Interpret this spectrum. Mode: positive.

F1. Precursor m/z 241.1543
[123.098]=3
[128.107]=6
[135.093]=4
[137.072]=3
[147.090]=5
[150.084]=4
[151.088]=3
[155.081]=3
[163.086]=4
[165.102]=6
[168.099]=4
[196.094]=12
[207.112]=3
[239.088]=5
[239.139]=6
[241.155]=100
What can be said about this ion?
Best ion formula, uncertain: C12H21N2O3+. The call may need more than this one scan. Elutes at 26 s.

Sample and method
Source given for the study: food metagenome
Instrument: maXis
Preparation in this study: Standard ethanol extraction; C18 reversed-phase UHPLC on a Bruker maXis Impact, positive-mode LC-MS/MS.
Sample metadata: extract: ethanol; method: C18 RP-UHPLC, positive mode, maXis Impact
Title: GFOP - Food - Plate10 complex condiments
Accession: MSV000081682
